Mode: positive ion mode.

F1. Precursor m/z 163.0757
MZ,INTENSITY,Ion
163.0757,100,C10H11O2+ precursor
147.1192,2,
145.0170,2,
144.0014,3,
136.1143,2,
131.0486,5,C9H7O+ (loss of CH4O)
128.0485,3,
123.0396,2,
119.0831,3,
118.9118,2,
106.0358,7,
105.0334,69,C7H5O+ (loss of C3H6O)
103.0384,2,
91.0518,2,
The ion is C10H11O2+. This scan alone may not settle the call. Confidence 0.97. tR 248 s.
Chance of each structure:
  Allyl benzoate, C=CCOC(=O)c1ccccc1 as [M+H]+ 34%
  Benzoylacetone, CC(=O)CC(=O)c1ccccc1 as [M+H]+ 10%
  3-hydroxypropyl benzoate, O=C(OCCCO)c1ccccc1 as [M+H-H2O]+ 5%
  none of these 51%

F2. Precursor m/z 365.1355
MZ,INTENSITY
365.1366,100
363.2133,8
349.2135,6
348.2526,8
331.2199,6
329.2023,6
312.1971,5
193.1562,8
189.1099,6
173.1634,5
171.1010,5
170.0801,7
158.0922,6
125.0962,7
Best ion formula, uncertain: C20H22NaO5+. This ion alone may not settle the call. tR 279 s.

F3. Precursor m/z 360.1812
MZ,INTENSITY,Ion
345.1558,10,
343.1541,6,C20H23O5+ (loss of NH3)
323.2401,6,
310.1217,6,
192.1373,6,C12H18NO+ (loss of C8H8O4)
189.1097,12,
168.1004,6,
163.1046,8,
163.0752,100,C10H11O2+ (loss of C10H15NO3)
151.0805,6,
121.0414,6,
105.0346,23,
99.0803,6,C6H11O+
89.0768,6,
Best ion formula, uncertain: C20H26NO5+. Confidence 0.87. tR 294 s.

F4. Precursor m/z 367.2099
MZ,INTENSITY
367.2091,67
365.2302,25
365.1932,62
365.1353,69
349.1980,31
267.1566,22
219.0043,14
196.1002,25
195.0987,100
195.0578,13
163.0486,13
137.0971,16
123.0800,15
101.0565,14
Best ion formula, uncertain: C18H32NaO6+. tR 227 s.

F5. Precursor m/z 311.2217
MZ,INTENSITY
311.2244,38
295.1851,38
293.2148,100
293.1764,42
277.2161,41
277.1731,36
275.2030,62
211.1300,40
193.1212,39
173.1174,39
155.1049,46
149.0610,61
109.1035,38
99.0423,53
Best ion formula, uncertain: C18H31O4+. This scan alone may not settle the call. Some main peaks are unassigned, so the spectrum may be mixed. tR 259 s.

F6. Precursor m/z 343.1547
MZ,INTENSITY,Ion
307.1883,19,
291.1920,13,
269.2143,10,
227.9971,12,
207.1371,11,C13H19O2+ (loss of C7H4O3)
189.1087,10,
167.1103,10,
163.0753,100,C10H11O2+ (loss of C10H12O3)
155.1062,11,C9H15O2+ (loss of C11H8O3)
125.0981,13,
121.0983,21,
107.0840,10,
105.0344,53,C7H5O+
91.0557,10,
[M+H]+ of C20H22O5; a weak lead is Di(propylene glycol) dibenzoate, CC(COCC(C)OC(=O)c1ccccc1)OC(=O)c1ccccc1 or something close to it. Confidence 0.57. tR 276 s.
Chance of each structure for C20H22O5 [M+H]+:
  Di(propylene glycol) dibenzoate, CC(COCC(C)OC(=O)c1ccccc1)OC(=O)c1ccccc1 40%
  2-(2-benzoyloxypropoxy)propyl benzoate, CC(COC(=O)c1ccccc1)OCC(C)OC(=O)c1ccccc1 18%
  3-(3-benzoyloxypropoxy)propyl benzoate, O=C(OCCCOCCCOC(=O)c1ccccc1)c1ccccc1 9%
  none of these 33%

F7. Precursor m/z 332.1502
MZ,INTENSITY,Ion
299.0877,3,
297.2061,5,
296.1948,6,
295.2436,2,
295.1904,12,
210.1172,4,
209.1176,6,C12H17O3+ (loss of C6H5NO2)
189.1222,3,
151.0658,3,
150.0639,12,
149.0605,100,C9H9O2+ (loss of C9H13NO3)
148.8749,3,
127.1136,4,
105.0332,11,C7H5O+
The ion is C18H22NO5+. This scan alone may not settle the call. Confidence 0.95. tR 233 s.

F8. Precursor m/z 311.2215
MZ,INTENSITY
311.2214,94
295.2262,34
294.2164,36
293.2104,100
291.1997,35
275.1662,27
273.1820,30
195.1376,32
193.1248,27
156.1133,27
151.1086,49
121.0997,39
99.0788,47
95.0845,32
The ion is C18H31O4+. This scan alone may not settle the call. tR 269 s.

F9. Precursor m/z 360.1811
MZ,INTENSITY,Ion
358.2613,8,
343.1015,8,
342.1649,7,
341.2458,6,
311.0746,7,
249.1165,8,
187.0736,9,
186.1477,6,C10H20NO2+ (loss of C10H6O3)
181.0508,21,
164.1038,7,
164.0782,15,
163.0756,100,C10H11O2+ (loss of C10H15NO3)
123.0802,6,C8H11O+
105.0348,19,
Best ion formula, uncertain: C20H26NO5+. This scan alone may not settle the call. Confidence 0.75. tR 168 s.

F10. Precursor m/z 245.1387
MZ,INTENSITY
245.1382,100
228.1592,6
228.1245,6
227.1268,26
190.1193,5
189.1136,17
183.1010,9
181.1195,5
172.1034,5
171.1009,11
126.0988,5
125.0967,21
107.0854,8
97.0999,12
The ion is C12H21O5+. tR 185 s.

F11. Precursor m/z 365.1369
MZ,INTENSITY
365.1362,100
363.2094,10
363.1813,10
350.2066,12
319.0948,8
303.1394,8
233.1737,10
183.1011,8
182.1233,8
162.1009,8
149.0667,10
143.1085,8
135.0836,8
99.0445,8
Best ion formula, uncertain: C20H22NaO5+. tR 273 s.

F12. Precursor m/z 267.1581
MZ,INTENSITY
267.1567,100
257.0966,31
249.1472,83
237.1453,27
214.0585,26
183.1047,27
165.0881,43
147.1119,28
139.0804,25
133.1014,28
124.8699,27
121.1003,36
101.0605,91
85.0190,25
Best ion formula, uncertain: C13H24NaO4+. This scan alone may not settle the call. tR 228 s.

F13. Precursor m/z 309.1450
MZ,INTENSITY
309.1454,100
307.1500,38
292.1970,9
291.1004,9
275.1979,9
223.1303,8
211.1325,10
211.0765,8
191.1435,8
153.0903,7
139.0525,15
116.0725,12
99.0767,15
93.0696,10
Best ion formula, uncertain: C15H21N2O5+. This scan alone may not settle the call. tR 185 s.

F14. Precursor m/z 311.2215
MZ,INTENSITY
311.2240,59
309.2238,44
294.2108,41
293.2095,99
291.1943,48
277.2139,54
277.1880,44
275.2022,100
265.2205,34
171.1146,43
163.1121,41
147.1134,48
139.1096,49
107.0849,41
Ion C18H31O4+, likely [M+H]+ of C18H30O4; structure open. tR 272 s.

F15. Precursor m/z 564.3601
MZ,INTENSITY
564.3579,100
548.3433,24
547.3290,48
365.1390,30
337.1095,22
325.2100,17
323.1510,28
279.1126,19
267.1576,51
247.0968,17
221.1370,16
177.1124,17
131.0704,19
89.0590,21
The ion is C24H54NO13+. This scan alone may not settle the call. tR 178 s.

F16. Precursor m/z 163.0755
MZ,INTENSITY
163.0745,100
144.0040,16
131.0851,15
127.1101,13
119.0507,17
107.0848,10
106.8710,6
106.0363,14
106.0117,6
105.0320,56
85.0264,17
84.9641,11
The ion is C10H11O2+. This scan alone may not settle the call. tR 284 s.

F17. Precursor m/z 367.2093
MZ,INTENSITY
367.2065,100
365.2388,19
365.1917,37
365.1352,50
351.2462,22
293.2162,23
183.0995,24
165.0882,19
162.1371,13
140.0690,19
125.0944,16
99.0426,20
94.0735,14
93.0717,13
Best ion formula, uncertain: C18H32NaO6+. The call may need more than this one scan. tR 223 s.

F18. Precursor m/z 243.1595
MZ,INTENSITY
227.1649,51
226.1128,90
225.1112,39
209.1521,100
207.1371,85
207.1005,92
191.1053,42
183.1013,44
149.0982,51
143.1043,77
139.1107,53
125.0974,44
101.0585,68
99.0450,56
Best ion formula, uncertain: C13H23O4+. This scan alone may not settle the call. tR 172 s.

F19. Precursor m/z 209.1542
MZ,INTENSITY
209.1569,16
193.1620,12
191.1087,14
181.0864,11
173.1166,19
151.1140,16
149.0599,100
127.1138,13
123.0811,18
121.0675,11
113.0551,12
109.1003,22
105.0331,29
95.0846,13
The ion is C13H21O2+. Some main peaks are unassigned, so the spectrum may be mixed. tR 179 s.

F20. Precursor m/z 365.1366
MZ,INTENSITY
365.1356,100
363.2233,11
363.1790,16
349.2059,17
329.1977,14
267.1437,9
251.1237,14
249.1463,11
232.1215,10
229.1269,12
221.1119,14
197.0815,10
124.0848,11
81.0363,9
Best ion formula, uncertain: C20H22NaO5+. This ion alone may not settle the call. tR 233 s.

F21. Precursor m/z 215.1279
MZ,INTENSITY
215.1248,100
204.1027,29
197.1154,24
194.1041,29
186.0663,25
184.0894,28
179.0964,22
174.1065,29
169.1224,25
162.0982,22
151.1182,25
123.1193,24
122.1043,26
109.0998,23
Mass differences fit CH2O2 to 169.1224. Formula: undetermined. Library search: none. tR 233 s.

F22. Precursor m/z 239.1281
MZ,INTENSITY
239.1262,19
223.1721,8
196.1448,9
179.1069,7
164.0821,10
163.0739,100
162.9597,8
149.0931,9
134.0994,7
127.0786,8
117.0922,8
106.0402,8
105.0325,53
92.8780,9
The ion is C13H19O4+. This scan alone may not settle the call. tR 279 s.

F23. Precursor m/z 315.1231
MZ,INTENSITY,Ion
281.1755,5,
278.1808,2,
271.1693,3,
259.2012,3,
236.1789,2,
236.0995,3,
221.0746,2,
150.0639,13,
149.0601,100,C9H9O2+ (loss of C9H10O3)
127.1160,2,
106.0374,4,
105.0326,15,C7H5O+
95.0535,3,
89.0748,3,
Ion C18H19O5+, likely [M+H]+ of C18H18O5; structure open. This scan alone may not settle the call. Confidence 0.77. tR 235 s.
Chance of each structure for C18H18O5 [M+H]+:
  Diethylene glycol dibenzoate, O=C(OCCOCCOC(=O)c1ccccc1)c1ccccc1 12%
  none of these 88%

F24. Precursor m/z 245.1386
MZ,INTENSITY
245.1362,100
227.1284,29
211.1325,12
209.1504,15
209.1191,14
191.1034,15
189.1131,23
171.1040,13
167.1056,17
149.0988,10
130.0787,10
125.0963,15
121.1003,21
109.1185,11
Mass differences fit H2O to 227.1284. Ranked ion formulas (unconfirmed): C12H21O5+ (49% of fragment height). If right, neutral C12H20O5, [M+H]+. If C12H21O5+: assigned ions: 227.1284 C12H19O4+, 189.1131 C9H17O4+, 167.1056 C10H15O2+, 125.0963 C8H13O+, 121.1003 C9H13+. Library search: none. tR 179 s.

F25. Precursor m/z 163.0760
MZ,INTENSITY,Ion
163.0757,100,C10H11O2+ precursor
106.0368,5,
105.0340,50,C7H5O+ (loss of C3H6O)
91.0083,1,
The ion is C10H11O2+. This scan alone may not settle the call. Confidence 0.97. tR 250 s.
Chance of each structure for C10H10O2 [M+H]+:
  Benzoylacetone, CC(=O)CC(=O)c1ccccc1 26%
  Allyl benzoate, C=CCOC(=O)c1ccccc1 18%
  none of these 56%

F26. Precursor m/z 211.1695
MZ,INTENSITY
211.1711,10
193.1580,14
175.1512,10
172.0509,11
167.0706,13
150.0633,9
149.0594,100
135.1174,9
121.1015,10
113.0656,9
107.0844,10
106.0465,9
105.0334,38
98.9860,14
Best ion formula, uncertain: C13H23O2+. tR 194 s.

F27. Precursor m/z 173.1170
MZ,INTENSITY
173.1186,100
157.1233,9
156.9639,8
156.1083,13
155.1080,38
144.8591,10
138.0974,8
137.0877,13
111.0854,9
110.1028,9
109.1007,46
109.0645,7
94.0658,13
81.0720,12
Best ion formula, uncertain: C9H17O3+. tR 258 s.

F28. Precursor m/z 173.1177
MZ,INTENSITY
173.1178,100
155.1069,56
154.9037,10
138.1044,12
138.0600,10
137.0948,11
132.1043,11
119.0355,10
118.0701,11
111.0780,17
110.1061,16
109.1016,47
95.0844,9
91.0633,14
Ion C9H17O3+, likely [M+H]+ of C9H16O3; structure open. tR 204 s.

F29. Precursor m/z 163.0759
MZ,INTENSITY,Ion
163.0751,100,C10H11O2+ precursor
153.9278,4,
148.8990,5,
131.0462,3,
125.9829,3,
123.0417,5,
109.0188,5,
108.0434,6,
106.0361,5,
105.9113,2,
105.0337,47,C7H5O+ (loss of C3H6O)
Ion C10H11O2+, likely [M+H]+ of C10H10O2; structure open. Confidence 0.82. tR 241 s.
Chance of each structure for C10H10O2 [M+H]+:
  1-(7-methoxycyclohepta-1,3,4,6-tetraen-1-yl)ethanone, COC1=CC=C=CC=C1C(C)=O 16%
  4-methylidene-3-prop-1-en-2-yloxycyclohexa-2,5-dien-1-one, C=C(C)OC1=CC(=O)C=CC1=C 15%
  Benzoylacetone, CC(=O)CC(=O)c1ccccc1 14%
  Allyl benzoate, C=CCOC(=O)c1ccccc1 11%
  none of these 44%

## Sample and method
Species: Homo sapiens
Mass spectrometer: maXis
Study design: Skin and surface swab metabolomics of surfers sampled, covering body sites and the surfboard. The design compares body site and surfboard across volunteers.
Preparation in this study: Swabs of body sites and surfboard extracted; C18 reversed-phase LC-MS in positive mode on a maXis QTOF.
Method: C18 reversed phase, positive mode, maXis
Material: skin swab: Ear
Data set: Surferbiome Ireland
Tags: surfer, american gut
